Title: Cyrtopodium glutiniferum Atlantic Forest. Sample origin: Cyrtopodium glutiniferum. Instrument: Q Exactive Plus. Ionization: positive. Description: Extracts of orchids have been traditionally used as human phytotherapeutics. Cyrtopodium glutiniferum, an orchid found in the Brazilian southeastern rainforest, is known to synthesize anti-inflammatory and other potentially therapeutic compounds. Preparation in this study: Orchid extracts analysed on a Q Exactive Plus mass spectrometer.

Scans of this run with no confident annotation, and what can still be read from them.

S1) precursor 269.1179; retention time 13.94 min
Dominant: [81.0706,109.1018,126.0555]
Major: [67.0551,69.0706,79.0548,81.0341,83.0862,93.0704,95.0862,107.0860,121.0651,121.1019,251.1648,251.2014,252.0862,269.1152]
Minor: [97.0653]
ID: Fragments with one fitting formula: 121.1019 C9H13+, 121.0651 C8H9O+, 107.0860 C8H11+, 97.0653 C6H9O+, 95.0862 C7H11+, 93.0704 C7H9+, 83.0862 C6H11+, 81.0706 C6H9+, 81.0341 C5H5O+, 79.0548 C6H7+, 69.0706 C5H9+.

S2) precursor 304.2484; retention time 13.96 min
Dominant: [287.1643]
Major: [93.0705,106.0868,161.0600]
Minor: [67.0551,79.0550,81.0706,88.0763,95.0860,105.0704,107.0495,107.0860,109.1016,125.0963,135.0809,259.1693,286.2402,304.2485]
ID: Fragments with one fitting formula: 106.0868 C4H12NO2+, 95.0860 C7H11+, 93.0705 C7H9+, 88.0763 C4H10NO+, 81.0706 C6H9+, 79.0550 C6H7+.

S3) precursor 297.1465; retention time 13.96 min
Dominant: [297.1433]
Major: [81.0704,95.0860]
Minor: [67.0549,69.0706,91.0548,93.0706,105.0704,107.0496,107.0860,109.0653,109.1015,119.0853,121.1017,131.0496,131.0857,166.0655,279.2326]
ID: Fragments with one fitting formula: 131.0857 C10H11+, 121.1017 C9H13+, 109.1015 C8H13+, 109.0653 C7H9O+, 107.0860 C8H11+, 107.0496 C7H7O+, 105.0704 C8H9+, 95.0860 C7H11+, 93.0706 C7H9+, 91.0548 C7H7+, 81.0704 C6H9+, 69.0706 C5H9+, 67.0549 C5H7+. Commonly read as 91.0548 (benzyl or tropylium), though other structures fit.

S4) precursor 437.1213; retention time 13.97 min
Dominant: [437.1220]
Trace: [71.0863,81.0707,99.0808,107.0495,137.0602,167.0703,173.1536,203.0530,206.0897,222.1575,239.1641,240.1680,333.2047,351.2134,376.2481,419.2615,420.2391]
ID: Ion formula C19H26KO9+; adduct and structure open. This ion alone may not settle the call.

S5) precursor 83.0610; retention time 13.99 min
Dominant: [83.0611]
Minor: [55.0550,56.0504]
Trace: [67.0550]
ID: Ion formula probably C4H7N2+.
Chance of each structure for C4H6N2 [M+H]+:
0.09 Fomepizole, Cc1cn[nH]c1
0.07 4-methylimidazole, Cc1cnc[nH]1
0.05 1-Methylimidazole, Cn1ccnc1
0.04 2-Methylimidazole, Cc1ncc[nH]1
0.75 something else
Fragment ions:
83.0611 = C4H7N2+ (precursor)
56.0504 = C3H6N+ (loss of HCN)

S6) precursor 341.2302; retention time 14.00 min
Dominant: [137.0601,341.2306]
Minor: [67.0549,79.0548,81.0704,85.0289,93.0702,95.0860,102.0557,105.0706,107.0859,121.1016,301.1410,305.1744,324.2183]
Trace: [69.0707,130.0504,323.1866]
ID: Ion formula probably C17H34NaO5+.
Fragment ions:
341.2306 = C17H34NaO5+ (precursor)
137.0601 = C8H9O2+
121.1016 = C9H13+
107.0859 = C8H11+
105.0706 = C8H9+
95.0860 = C7H11+
93.0702 = C7H9+
85.0289 = C4H5O2+
81.0704 = C6H9+
79.0548 = C6H7+
69.0707 = C5H9+
67.0549 = C5H7+

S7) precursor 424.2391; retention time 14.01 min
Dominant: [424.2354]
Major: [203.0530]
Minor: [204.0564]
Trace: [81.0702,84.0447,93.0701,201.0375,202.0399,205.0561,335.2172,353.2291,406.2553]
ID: Ion C21H36NaO7+, likely [M+Na]+ of C21H36O7; structure open. The selected precursor is its M+1 isotope peak.

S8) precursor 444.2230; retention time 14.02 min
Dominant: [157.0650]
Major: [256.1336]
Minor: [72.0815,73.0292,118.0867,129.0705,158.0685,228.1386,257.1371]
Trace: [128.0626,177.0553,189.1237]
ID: Fragments with one fitting formula: 157.0650 C11H9O+, 129.0705 C10H9+, 118.0867 C5H12NO2+, 73.0292 C3H5O2+, 72.0815 C4H10N+.

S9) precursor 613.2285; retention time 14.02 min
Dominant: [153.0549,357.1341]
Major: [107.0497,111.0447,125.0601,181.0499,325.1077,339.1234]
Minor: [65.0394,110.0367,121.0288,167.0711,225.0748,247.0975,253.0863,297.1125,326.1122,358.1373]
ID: Ion C32H37O12+, likely [M+H]+ of C32H36O12; structure open.
Chance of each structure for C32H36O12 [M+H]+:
0.15 COc1cc(C(=O)C(CO)Oc2c(OC)cc(C3Oc4c(OC)cc(C=CCO)cc4C3CO)cc2OC)cc(OC)c1O (in silico)
0.85 something else
Fragment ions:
357.1341 = C20H21O6+
339.1234 = C20H19O5+
325.1077 = C19H17O5+
297.1125 = C18H17O4+
253.0863 = C16H13O3+
247.0975 = C14H15O4+
181.0499 = C9H9O4+
167.0711 = C9H11O3+
153.0549 = C8H9O3+
125.0601 = C7H9O2+
121.0288 = C7H5O2+
111.0447 = C6H7O2+
110.0367 = C6H6O2+•
107.0497 = C7H7O+
65.0394 = C5H5+

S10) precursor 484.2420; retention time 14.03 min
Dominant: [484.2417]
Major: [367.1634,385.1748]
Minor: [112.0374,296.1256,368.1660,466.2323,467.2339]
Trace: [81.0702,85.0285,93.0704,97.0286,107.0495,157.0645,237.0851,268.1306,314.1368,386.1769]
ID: Ion formula probably C24H35N3NaO6+.
Fragment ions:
484.2417 = C24H35N3NaO6+ (precursor)
466.2323 = C24H33N3NaO5+ (loss of H2O)
385.1748 = C19H26N2NaO5+ (loss of C5H9NO)
367.1634 = C19H24N2NaO4+
296.1256 = C13H18N3O5+
268.1306 = C12H18N3O4+
237.0851 = C9H14N2NaO4+
112.0374 = C3H7NNaO2+
107.0495 = C7H7O+
97.0286 = C5H5O2+
93.0704 = C7H9+
85.0285 = C4H5O2+
81.0702 = C6H9+

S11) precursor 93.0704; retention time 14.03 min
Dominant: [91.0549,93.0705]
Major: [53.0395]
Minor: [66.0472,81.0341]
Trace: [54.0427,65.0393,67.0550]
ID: Ion formula C7H9+; adduct and structure open.

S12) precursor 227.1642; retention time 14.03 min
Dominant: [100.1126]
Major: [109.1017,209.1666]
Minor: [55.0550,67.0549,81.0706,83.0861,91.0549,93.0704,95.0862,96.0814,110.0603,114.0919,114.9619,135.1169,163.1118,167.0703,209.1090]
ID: Ion formula probably C13H23O3+. Much of the strong signal is not assigned to this ion.

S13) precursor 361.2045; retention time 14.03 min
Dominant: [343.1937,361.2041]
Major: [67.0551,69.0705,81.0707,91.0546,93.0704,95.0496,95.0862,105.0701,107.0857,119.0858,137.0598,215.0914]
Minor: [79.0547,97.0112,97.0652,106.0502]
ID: Fragments with one fitting formula: 119.0858 C9H11+, 107.0857 C8H11+, 106.0502 C3H8NO3+, 105.0701 C8H9+, 97.0652 C6H9O+, 95.0862 C7H11+, 95.0496 C6H7O+, 93.0704 C7H9+, 91.0546 C7H7+, 81.0707 C6H9+, 79.0547 C6H7+, 69.0705 C5H9+. Commonly read as 91.0546 (benzyl or tropylium), though other structures fit.

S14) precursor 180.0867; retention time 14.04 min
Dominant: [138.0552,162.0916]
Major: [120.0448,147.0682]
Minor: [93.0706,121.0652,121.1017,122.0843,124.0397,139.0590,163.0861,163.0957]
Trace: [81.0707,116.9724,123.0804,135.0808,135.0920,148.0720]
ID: Ion formula probably C6H14NO5+. This ion alone may not settle the call. Much of the strong signal is not assigned to this ion.

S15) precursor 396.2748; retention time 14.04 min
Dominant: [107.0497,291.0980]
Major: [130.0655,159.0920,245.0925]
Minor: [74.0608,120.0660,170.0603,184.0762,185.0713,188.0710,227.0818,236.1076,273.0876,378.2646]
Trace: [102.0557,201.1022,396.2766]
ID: Ion C22H38NO5+, likely [M+H]+ of C22H37NO5; structure open.
Fragment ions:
396.2766 = C22H38NO5+ (precursor)
378.2646 = C22H36NO4+ (loss of H2O)
188.0710 = C11H10NO2+
184.0762 = C12H10NO+
170.0603 = C11H8NO+
130.0655 = C9H8N+
120.0660 = C4H10NO3+
107.0497 = C7H7O+
102.0557 = C4H8NO2+
74.0608 = C3H8NO+

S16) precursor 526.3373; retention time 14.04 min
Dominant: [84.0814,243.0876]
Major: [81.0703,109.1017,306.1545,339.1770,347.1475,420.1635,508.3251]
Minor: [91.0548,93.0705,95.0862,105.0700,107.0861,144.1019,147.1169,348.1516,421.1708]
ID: Ion formula probably C28H48NO8+.
Fragment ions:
243.0876 = C11H15O6+
147.1169 = C11H15+
144.1019 = C7H14NO2+
109.1017 = C8H13+
107.0861 = C8H11+
105.0700 = C8H9+
95.0862 = C7H11+
93.0705 = C7H9+
91.0548 = C7H7+
84.0814 = C5H10N+
81.0703 = C6H9+

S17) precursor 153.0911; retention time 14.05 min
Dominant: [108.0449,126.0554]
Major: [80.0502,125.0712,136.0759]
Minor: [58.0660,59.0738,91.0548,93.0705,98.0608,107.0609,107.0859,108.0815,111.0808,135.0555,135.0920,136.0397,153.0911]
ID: Ion C9H13O2+, likely [M+H]+ of C9H12O2; structure open. Much of the strong signal is not assigned to this ion.

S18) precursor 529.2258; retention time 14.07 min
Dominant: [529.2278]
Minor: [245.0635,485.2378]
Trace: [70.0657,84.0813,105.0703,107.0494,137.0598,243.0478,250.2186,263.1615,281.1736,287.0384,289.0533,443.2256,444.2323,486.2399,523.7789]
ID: Mass differences fit CO2 to 485.2378, C3H2O3 to 443.2256. Fragments with one fitting formula: 107.0494 C7H7O+, 84.0813 C5H10N+. Commonly read as 84.0813 (lysine or pipecolate immonium), though other structures fit.

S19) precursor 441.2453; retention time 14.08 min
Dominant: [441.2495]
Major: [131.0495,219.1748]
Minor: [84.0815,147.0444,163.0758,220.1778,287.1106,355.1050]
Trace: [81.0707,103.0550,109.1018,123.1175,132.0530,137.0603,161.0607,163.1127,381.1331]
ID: Fragments with one fitting formula: 163.1127 C11H15O+, 137.0603 C8H9O2+, 123.1175 C9H15+, 109.1018 C8H13+, 103.0550 C8H7+, 84.0815 C5H10N+, 81.0707 C6H9+. Commonly read as 84.0815 (lysine or pipecolate immonium), though other structures fit.

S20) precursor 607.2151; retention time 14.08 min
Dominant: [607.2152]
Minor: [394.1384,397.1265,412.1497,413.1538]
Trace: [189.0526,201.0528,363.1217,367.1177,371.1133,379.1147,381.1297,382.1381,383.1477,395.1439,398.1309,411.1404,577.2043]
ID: Ion C31H36NaO11+, likely [M+Na]+ of C31H36O11; structure open.

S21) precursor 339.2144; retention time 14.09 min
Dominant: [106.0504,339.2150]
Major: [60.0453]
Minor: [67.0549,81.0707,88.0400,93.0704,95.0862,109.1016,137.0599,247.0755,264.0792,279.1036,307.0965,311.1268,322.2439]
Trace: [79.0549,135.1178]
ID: Fragments with one fitting formula: 109.1016 C8H13+, 106.0504 C3H8NO3+, 95.0862 C7H11+, 93.0704 C7H9+, 88.0400 C3H6NO2+, 67.0549 C5H7+.

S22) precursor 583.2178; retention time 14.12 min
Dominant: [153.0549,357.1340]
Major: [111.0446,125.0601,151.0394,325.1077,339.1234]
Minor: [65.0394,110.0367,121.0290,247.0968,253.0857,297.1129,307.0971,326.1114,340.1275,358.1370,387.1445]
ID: Ion formula probably C31H35O11+.
Fragment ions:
387.1445 = C21H23O7+
357.1340 = C20H21O6+
339.1234 = C20H19O5+
325.1077 = C19H17O5+
307.0971 = C19H15O4+
297.1129 = C18H17O4+
247.0968 = C14H15O4+
153.0549 = C8H9O3+
151.0394 = C8H7O3+
125.0601 = C7H9O2+
121.0290 = C7H5O2+
111.0446 = C6H7O2+
110.0367 = C6H6O2+•
65.0394 = C5H5+

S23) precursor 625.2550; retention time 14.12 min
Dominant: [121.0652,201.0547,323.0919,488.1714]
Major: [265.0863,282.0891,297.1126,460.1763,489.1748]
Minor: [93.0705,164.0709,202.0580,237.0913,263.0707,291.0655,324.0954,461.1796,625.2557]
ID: [M+H]+ of C36H36N2O8; a weak lead is Cannabisin D, COc1cc(C2c3cc(O)c(OC)cc3C=C(C(=O)NCCc3ccc(O)cc3)C2C(=O)NCCc2ccc(O)cc2)ccc1O or something close to it.
Chance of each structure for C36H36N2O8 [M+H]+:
0.32 Cannabisin D, COc1cc(C2c3cc(O)c(OC)cc3C=C(C(=O)NCCc3ccc(O)cc3)C2C(=O)NCCc2ccc(O)cc2)ccc1O
0.08 COc1cc(C2c3cc(O)c(OC)cc3C(=CC(=O)NCCc3ccc(O)cc3)C2C(=O)NCCc2ccc(O)cc2)ccc1O
0.06 Grossamide or its isomer, COc1cc(C2Oc3c(OC)cc(C=CC(=O)NCCc4ccc(O)cc4)cc3C2C(=O)NCCc2ccc(O)cc2)ccc1O
0.03 Heliotropamide, COc1cc(C=C2C(=O)N(CCc3ccc(O)cc3)C(c3ccc(O)c(OC)c3)C2C(=O)NCCc2ccc(O)cc2)ccc1O
0.03 COc1cc(C=C(C(=O)NCCc2ccc(O)cc2)C(=Cc2ccc(O)c(OC)c2)C(=O)NCCc2ccc(O)cc2)ccc1O
0.48 something else
Fragment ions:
625.2557 = C36H37N2O8+ (precursor)
488.1714 = C28H26NO7+
460.1763 = C27H26NO6+
323.0919 = C19H15O5+
297.1126 = C18H17O4+
291.0655 = C18H11O4+
282.0891 = C17H14O4+•
265.0863 = C17H13O3+
263.0707 = C17H11O3+
237.0913 = C16H13O2+
201.0547 = C12H9O3+
164.0709 = C9H10NO2+
121.0652 = C8H9O+
93.0705 = C7H9+

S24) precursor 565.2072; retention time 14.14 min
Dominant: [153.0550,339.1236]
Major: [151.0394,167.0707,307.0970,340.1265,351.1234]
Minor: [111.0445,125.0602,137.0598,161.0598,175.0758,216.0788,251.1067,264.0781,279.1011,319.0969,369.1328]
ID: Ion formula probably C31H33O10+.
Fragment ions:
351.1234 = C21H19O5+
339.1236 = C20H19O5+
319.0969 = C20H15O4+
307.0970 = C19H15O4+
251.1067 = C17H15O2+
216.0788 = C13H12O3+•
175.0758 = C11H11O2+
167.0707 = C9H11O3+
161.0598 = C10H9O2+
153.0550 = C8H9O3+
151.0394 = C8H7O3+
137.0598 = C8H9O2+
125.0602 = C7H9O2+
111.0445 = C6H7O2+

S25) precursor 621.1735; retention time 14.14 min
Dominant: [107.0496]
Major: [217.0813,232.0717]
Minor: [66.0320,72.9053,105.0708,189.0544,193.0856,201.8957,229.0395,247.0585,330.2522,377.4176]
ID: Ion formula probably C31H34KO11+. This ion alone may not settle the call.
Fragment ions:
247.0585 = C8H16KO6+
107.0496 = C7H7O+
105.0708 = C8H9+
